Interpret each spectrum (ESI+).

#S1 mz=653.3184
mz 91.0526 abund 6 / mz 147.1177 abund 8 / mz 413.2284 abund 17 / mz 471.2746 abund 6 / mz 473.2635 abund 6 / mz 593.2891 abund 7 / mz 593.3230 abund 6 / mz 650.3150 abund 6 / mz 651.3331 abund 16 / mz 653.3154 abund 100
By mass alone: 147.1177 C11H15+. Eluted at 3.7 min.

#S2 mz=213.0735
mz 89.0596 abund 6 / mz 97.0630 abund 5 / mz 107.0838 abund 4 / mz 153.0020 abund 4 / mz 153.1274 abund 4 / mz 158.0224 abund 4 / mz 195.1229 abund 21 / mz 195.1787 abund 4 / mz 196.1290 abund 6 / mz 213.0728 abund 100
By mass alone: 89.0596 C4H9O2+. Eluted at 3.8 min.

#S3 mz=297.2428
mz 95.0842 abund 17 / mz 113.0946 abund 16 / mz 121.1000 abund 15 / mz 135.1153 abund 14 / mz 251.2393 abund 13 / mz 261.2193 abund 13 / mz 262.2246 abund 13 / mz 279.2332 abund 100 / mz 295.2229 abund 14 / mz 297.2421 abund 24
Neutral losses: H2O to 279.2332. The ion is C18H33O3+. A better scan would help confirm this. Estimated probability 0.97. Eluted at 3.9 min.

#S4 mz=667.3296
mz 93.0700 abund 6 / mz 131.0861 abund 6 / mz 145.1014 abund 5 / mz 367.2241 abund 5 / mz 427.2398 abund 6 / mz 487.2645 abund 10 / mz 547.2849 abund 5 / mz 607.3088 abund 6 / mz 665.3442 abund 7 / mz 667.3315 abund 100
Neutral losses: C2H4O2 to 607.3088, C6H12O6 to 487.2645. By mass alone: 145.1014 C11H13+, 131.0861 C10H11+, 93.0700 C7H9+. Eluted at 3.9 min.

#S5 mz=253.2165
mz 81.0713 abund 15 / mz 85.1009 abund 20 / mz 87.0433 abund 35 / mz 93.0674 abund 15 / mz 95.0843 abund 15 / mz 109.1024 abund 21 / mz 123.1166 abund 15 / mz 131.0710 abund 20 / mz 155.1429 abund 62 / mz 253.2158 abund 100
The ion is C16H29O2+. A better scan would help confirm this. Eluted at 3.7 min.

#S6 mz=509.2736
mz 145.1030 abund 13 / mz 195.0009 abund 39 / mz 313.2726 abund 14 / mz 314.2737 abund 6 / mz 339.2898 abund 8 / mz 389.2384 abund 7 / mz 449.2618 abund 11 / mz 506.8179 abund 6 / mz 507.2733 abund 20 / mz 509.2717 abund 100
No annotation. Eluted at 3.9 min.

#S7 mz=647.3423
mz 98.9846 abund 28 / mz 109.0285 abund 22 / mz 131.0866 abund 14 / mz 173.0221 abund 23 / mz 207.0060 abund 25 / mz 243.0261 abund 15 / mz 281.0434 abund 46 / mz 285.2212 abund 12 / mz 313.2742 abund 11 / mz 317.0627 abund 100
Tentative composition C34H56NaO6S2+. This ion alone may not settle the call. Estimated probability 0.71. Eluted at 3.8 min.

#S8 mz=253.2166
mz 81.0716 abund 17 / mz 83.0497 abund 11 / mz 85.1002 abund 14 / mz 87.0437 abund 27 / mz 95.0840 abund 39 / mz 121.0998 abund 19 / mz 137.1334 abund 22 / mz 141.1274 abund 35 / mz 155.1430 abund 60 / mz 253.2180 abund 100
By mass alone: 137.1334 C10H17+, 87.0437 C4H7O2+, 85.1002 C6H13+. Eluted at 3.7 min.

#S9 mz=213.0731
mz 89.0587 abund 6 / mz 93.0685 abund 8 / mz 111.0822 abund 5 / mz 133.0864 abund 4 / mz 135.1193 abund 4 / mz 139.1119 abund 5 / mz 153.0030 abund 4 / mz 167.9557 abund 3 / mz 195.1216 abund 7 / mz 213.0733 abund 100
By mass alone: 133.0864 C6H13O3+, 89.0587 C4H9O2+. Eluted at 3.8 min.

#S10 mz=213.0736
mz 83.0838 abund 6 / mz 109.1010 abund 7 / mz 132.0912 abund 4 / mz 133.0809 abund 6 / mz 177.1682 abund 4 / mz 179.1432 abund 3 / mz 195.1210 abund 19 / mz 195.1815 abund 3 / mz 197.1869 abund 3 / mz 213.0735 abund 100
Unassigned. Eluted at 3.8 min.

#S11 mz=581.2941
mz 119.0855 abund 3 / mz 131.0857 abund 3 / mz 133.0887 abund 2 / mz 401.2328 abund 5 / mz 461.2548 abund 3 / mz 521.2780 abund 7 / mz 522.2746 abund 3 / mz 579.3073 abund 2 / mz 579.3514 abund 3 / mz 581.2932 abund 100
Neutral losses: C6H12O6 to 401.2328. By mass alone: 131.0857 C10H11+, 119.0855 C9H11+. Eluted at 3.8 min.

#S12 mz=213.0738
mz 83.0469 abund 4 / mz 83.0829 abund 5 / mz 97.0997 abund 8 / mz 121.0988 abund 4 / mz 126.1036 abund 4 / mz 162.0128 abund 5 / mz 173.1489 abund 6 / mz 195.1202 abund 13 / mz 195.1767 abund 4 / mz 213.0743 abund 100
No annotation. Eluted at 3.8 min.

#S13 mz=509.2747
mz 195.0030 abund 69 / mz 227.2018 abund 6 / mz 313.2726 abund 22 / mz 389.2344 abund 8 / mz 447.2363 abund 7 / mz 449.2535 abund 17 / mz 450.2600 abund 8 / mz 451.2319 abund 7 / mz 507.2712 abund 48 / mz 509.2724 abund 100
Neutral losses: C2H4O2 to 449.2535. Eluted at 3.9 min.

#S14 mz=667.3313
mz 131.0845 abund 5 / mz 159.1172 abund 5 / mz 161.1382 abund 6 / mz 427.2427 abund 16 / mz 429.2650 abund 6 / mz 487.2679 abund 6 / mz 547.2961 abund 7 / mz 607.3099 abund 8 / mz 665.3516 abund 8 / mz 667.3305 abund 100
Neutral losses: C2H4O2 to 607.3099, C6H12O6 to 487.2679. By mass alone: 159.1172 C12H15+. Eluted at 3.7 min.

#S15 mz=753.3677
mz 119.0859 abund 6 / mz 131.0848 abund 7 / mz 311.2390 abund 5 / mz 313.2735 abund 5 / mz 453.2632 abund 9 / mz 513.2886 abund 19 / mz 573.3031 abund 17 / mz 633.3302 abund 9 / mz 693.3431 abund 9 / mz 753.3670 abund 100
Neutral losses: C2H4O2 to 693.3431, C6H12O6 to 573.3031. Fragments: 633.3302 C34H49O11+, 573.3031 C30H46NaO9+, 513.2886 C23H45O12+, 453.2632 C26H38NaO5+, 131.0848 C10H11+, 119.0859 C9H11+. Tentative composition C36H58NaO15+. Estimated probability 0.57. Eluted at 3.9 min.

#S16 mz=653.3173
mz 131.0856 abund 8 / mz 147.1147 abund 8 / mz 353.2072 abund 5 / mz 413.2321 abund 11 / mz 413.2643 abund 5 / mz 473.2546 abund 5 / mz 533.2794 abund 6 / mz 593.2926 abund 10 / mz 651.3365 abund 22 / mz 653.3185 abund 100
Neutral losses: C6H12O6 to 473.2546. By mass alone: 131.0856 C10H11+. Eluted at 3.7 min.

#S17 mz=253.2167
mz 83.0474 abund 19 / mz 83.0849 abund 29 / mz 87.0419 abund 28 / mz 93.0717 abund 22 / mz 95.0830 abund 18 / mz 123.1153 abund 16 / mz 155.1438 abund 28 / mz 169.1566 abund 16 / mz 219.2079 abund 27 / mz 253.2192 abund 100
By mass alone: 155.1438 C10H19O+, 83.0849 C6H11+. Eluted at 3.7 min.

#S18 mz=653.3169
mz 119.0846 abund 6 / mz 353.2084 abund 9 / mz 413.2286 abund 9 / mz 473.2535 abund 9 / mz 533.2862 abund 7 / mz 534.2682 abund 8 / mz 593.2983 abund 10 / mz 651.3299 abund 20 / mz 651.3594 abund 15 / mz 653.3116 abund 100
Neutral losses: C2H4O2 to 593.2983, C6H12O6 to 473.2535. Tentative composition C31H50NaO13+. A better scan would help confirm this. Estimated probability 0.61. Eluted at 3.8 min.

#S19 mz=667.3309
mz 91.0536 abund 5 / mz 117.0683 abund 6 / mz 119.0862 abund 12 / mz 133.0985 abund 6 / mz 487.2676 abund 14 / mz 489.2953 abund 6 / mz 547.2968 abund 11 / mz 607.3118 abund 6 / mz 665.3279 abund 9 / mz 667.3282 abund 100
Neutral losses: C2H4O2 to 607.3118, C6H12O6 to 487.2676. By mass alone: 119.0862 C9H11+, 91.0536 C7H7+. Eluted at 3.7 min.

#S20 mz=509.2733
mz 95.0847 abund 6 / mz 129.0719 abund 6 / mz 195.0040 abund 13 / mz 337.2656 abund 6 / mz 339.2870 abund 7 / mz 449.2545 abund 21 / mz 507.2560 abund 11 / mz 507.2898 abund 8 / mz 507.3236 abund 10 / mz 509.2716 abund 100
By mass alone: 95.0847 C7H11+. Eluted at 3.8 min.

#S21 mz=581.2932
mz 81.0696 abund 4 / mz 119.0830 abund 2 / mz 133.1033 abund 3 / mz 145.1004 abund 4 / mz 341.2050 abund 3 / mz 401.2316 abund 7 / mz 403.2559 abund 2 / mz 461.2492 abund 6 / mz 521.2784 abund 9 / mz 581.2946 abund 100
Neutral losses: C6H12O6 to 401.2316. Tentative composition C28H46NaO11+. A better scan would help confirm this. Eluted at 3.8 min.

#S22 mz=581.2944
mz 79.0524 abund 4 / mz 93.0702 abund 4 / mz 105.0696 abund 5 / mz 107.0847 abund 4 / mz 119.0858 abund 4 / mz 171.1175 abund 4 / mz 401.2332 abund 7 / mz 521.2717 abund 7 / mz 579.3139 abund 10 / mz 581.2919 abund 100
Neutral losses: C2H4O2 to 521.2717, C6H12O6 to 401.2332. By mass alone: 119.0858 C9H11+, 105.0696 C8H9+, 93.0702 C7H9+. Eluted at 3.9 min.

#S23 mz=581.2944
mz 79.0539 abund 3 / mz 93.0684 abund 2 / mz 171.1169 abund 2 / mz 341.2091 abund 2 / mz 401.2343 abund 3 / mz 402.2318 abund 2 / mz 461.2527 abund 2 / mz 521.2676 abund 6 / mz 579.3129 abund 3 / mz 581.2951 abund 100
By mass alone: 171.1169 C13H15+, 79.0539 C6H7+. Eluted at 3.8 min.

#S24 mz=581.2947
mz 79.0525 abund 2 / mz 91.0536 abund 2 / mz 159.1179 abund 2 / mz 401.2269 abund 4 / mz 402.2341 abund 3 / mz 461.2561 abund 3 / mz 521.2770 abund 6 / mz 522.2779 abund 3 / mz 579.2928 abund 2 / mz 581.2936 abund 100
Tentative composition C28H46NaO11+. A better scan would help confirm this. Estimated probability 0.69. Eluted at 3.8 min.

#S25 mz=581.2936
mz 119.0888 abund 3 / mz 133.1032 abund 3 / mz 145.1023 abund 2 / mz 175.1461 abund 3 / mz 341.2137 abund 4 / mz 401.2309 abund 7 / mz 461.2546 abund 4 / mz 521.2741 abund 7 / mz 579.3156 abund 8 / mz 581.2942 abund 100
Neutral losses: C2H4O2 to 521.2741, C6H12O6 to 401.2309. Eluted at 3.9 min.

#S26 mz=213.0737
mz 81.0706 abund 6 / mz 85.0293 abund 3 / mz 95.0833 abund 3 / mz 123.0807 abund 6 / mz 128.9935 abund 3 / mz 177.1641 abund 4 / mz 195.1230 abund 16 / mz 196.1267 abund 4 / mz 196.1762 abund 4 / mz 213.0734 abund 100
By mass alone: 85.0293 C4H5O2+, 81.0706 C6H9+. Eluted at 3.9 min.

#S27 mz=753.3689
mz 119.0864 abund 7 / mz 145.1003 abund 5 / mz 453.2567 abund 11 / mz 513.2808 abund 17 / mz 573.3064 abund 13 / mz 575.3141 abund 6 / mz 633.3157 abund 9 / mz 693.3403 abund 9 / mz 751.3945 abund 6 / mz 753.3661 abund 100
Neutral losses: C6H12O6 to 573.3064. By mass alone: 145.1003 C11H13+, 119.0864 C9H11+. Eluted at 3.8 min.

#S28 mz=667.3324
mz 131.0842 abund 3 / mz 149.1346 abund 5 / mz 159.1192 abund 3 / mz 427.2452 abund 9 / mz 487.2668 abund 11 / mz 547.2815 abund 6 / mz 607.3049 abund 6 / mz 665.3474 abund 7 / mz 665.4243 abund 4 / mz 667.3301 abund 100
Neutral losses: C6H12O6 to 487.2668. Eluted at 4.0 min.

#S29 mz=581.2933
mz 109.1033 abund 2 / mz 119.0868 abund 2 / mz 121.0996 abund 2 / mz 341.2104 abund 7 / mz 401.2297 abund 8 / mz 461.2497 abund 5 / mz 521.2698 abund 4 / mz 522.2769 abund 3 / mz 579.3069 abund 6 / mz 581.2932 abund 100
Neutral losses: C2H4O2 to 521.2698, C6H12O6 to 401.2297. Tentative composition C28H46NaO11+. A better scan would help confirm this. Estimated probability 0.71. Eluted at 3.8 min.

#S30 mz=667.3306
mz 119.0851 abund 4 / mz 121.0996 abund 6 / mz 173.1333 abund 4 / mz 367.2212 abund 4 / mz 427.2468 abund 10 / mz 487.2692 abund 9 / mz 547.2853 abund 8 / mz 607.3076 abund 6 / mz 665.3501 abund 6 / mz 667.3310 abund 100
Neutral losses: C2H4O2 to 607.3076, C6H12O6 to 487.2692. By mass alone: 173.1333 C13H17+, 119.0851 C9H11+. Eluted at 3.9 min.

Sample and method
Instrument: maXis
Method: RP C18 LC-MS/MS positive, maXis qTOF
Run type: blank
Title: AMG 500 antibiotics 09222016
